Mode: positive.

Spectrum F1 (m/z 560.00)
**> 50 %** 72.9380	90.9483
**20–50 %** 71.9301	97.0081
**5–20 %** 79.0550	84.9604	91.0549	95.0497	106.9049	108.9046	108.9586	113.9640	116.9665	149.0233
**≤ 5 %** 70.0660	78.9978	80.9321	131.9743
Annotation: Likely inorganic or metal-containing ion. It comes off at 12.2 min.

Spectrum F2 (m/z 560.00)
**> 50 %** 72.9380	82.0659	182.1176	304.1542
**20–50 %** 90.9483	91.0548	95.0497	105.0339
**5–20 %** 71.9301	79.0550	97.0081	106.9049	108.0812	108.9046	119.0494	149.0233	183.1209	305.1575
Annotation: Likely inorganic or metal-containing ion. A better scan would help confirm this. It comes off at 12.0 min.

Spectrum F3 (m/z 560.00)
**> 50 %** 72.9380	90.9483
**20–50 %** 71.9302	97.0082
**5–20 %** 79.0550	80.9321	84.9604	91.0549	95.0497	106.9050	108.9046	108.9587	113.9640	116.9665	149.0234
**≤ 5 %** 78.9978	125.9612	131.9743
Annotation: Likely inorganic or metal-containing ion. It comes off at 12.2 min.

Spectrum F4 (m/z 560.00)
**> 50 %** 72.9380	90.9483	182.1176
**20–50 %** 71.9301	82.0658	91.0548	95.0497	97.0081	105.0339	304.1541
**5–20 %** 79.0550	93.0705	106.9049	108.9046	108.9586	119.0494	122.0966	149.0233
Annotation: Likely inorganic or metal-containing ion. A better scan would help confirm this. It comes off at 12.0 min.

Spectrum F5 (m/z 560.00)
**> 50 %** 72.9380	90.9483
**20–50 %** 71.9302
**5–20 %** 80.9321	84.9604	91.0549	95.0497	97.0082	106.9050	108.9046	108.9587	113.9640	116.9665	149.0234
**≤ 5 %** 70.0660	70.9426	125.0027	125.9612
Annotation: Likely inorganic or metal-containing ion. It comes off at 12.1 min.

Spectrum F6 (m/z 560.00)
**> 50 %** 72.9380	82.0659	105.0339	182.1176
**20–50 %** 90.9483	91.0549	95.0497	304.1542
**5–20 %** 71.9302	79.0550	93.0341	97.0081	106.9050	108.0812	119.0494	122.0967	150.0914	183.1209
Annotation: Likely inorganic or metal-containing ion. A better scan would help confirm this. It comes off at 11.9 min.

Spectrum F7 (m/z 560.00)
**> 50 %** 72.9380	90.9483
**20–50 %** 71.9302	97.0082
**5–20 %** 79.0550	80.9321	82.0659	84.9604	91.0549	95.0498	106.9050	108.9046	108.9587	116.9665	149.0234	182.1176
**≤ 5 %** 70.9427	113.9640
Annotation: Likely inorganic or metal-containing ion. It comes off at 12.0 min.

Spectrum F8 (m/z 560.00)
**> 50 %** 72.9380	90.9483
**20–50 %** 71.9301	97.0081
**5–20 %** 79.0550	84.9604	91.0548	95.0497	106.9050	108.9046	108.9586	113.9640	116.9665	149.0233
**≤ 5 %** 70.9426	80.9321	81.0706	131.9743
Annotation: Likely inorganic or metal-containing ion. It comes off at 12.2 min.

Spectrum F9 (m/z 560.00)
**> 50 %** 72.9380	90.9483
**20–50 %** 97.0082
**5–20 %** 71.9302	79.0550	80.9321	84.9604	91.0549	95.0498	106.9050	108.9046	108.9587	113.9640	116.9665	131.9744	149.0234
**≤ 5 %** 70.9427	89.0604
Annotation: Likely inorganic or metal-containing ion. It comes off at 12.1 min.

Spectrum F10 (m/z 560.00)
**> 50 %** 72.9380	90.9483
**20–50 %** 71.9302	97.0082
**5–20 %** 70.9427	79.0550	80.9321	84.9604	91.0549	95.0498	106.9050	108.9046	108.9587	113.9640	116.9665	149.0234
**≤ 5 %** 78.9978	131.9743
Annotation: Likely inorganic or metal-containing ion. It comes off at 12.1 min.

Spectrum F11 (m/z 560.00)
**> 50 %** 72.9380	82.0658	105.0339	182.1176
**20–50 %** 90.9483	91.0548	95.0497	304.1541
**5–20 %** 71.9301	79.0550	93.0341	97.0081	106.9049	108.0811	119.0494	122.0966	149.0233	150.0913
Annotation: Likely inorganic or metal-containing ion. A better scan would help confirm this. It comes off at 12.0 min.

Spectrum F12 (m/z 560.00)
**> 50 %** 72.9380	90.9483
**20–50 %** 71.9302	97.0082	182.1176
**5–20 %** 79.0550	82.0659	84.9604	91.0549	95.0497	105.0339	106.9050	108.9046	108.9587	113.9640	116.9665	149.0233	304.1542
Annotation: Likely inorganic or metal-containing ion. It comes off at 12.0 min.

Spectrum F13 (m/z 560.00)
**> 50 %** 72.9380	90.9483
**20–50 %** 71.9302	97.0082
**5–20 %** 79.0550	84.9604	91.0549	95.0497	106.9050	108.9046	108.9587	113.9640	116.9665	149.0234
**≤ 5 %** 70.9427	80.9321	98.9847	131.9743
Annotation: Likely inorganic or metal-containing ion. It comes off at 12.2 min.

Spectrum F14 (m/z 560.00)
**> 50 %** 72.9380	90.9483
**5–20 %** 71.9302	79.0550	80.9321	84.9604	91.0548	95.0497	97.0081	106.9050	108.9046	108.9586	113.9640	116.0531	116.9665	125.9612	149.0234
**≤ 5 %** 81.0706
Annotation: Likely inorganic or metal-containing ion. It comes off at 12.1 min.

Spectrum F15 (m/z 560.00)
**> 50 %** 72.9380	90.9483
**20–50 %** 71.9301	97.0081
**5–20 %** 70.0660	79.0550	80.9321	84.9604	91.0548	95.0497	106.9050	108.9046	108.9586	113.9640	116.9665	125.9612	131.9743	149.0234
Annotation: Likely inorganic or metal-containing ion. It comes off at 12.2 min.

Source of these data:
MS platform: Q Exactive
This injection: run type: standard
Study: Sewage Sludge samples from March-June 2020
